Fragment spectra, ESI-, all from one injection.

dict(title="F1", precursor_mz=798.5636, precursor_charge="1-", peak_list=[(92.1031,3),(98.1240,3),(168.0424,9),(193.8233,3),(281.2487,100,"C18H33O2-"),(309.2804,17,"C20H37O2-"),(415.2612,4),(448.3176,4),(466.3312,7,"C23H49NO6P-"),(518.2798,4),(526.8585,3),(730.5772,42,"C41H81NO7P- (CHNaO2 lost)"),(759.7118,4)])
Annotation: Probably PE O-36:1, C41H82NO7P, as [M-H+HCOONa]-. This ion alone may not settle the call. It comes off at 11.7 min. Collision energy 25.

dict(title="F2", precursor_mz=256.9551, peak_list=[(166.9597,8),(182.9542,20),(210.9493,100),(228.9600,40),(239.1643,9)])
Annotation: Reads as inorganic or metal-containing ion. It comes off at 11.6 min. Collision energy 25.

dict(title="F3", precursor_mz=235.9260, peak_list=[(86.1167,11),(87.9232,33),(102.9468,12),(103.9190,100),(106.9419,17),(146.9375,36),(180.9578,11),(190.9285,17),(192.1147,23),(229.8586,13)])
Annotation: Reads as inorganic or metal-containing ion. It comes off at 11.7 min. Collision energy 25.

dict(title="F4", precursor_mz=704.5602, precursor_charge="1-", peak_list=[(255.2328,100,"C16H31O2-"),(283.2643,4),(307.3723,3),(355.7320,4),(466.3298,8,"C23H49NO6P-"),(481.2218,3),(505.1732,3),(552.5575,3),(704.5604,23,"precursor")])
Annotation: The ion is C39H79NO7P-. This scan alone may not settle the call. It comes off at 11.7 min. Collision energy 25.

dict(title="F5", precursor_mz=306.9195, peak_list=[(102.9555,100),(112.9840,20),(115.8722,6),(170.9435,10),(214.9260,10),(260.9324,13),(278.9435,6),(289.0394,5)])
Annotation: Reads as inorganic or metal-containing ion. It comes off at 11.7 min. Collision energy 25.

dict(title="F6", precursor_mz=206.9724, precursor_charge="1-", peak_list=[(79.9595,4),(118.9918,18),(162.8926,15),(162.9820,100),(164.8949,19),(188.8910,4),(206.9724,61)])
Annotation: Reads as inorganic or metal-containing ion. It comes off at 11.8 min. Collision energy 25.

dict(title="F7", precursor_mz=866.5909, peak_list=[(104.0530,8),(112.9838,15),(152.9950,14),(256.9398,8),(262.0118,12),(276.0240,10),(281.2488,100,"C18H33O2-"),(309.2808,11),(339.3268,15,"C22H43O2-"),(467.2058,10),(730.5728,74,"C39H82NNaO7P-"),(798.5496,11),(866.5911,37,"precursor")])
Annotation: Probably PS 40:1, C46H88NO10P, as [M+Na-2H]-. This ion alone may not settle the call. The spectrum may be mixed. It comes off at 11.7 min. Collision energy 25.

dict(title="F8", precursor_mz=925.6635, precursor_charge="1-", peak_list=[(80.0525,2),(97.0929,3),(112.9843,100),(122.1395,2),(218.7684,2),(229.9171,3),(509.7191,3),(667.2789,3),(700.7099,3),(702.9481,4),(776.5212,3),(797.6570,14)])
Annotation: The ion is C49H95N2NaO10P-. This ion alone may not settle the call. It comes off at 11.6 min. Collision energy 25.

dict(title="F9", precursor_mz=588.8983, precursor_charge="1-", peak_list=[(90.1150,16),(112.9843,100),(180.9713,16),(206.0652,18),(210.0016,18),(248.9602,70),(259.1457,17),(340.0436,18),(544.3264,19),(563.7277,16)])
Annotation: Reads as inorganic or metal-containing ion. It comes off at 11.7 min. Collision energy 25.

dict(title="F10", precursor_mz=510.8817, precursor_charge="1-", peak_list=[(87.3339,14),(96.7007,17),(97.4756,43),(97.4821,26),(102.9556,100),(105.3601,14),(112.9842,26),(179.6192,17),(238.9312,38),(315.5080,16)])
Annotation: Reads as inorganic or metal-containing ion. It comes off at 11.7 min. Collision energy 25.

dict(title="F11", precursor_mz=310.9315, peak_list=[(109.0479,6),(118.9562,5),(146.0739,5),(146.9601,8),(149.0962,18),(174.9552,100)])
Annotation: Reads as inorganic or metal-containing ion. The spectrum may be mixed. It comes off at 11.8 min. Collision energy 25.

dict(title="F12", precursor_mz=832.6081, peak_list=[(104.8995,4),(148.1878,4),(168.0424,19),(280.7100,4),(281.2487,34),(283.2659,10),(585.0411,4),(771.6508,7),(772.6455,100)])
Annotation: Best ion formula, uncertain: C45H87NO10P-. This scan alone may not settle the call. Some main peaks are unassigned, so the spectrum may be mixed. The spectrum may be mixed. It comes off at 11.7 min. Collision energy 25.

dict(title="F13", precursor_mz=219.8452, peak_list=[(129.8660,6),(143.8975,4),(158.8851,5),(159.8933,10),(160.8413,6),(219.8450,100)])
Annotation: Reads as inorganic or metal-containing ion. It comes off at 11.7 min. Collision energy 25.

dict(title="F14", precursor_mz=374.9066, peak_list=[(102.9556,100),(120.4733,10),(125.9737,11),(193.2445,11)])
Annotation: Reads as salt cluster ion (C5H5O10ClNa5-). This scan alone may not settle the call. It comes off at 11.7 min. Collision energy 25.

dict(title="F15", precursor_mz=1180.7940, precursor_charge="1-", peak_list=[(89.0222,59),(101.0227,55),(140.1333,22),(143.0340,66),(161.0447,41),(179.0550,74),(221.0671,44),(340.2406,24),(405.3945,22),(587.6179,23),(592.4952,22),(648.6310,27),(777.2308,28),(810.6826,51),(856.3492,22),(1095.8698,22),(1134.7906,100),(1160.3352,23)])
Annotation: The ion is C61H114NO20-. It comes off at 11.6 min. Collision energy 25.

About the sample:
Organism or sample type: Homo sapiens
MS platform: Thermo Q Exactive Orbitrap
Sample metadata: blank or medium control
Study design: Targeted lipidomics of RCC4 clear cell renal carcinoma cells comparing STBD1 knockdown with control shRNA cells. The study asks how STBD1 affects lipid composition and lipid droplet metabolism. Runs were acquired in positive and negative ion mode, with pooled QC runs.
Method: negative ion mode
Genotype: control shRNA (shNC)
Strain: RCC4
Medium: DMEM with 10% fetal bovine serum
Material: renal cancer cells
Extract: methanol-chloroform lipid extraction
Study: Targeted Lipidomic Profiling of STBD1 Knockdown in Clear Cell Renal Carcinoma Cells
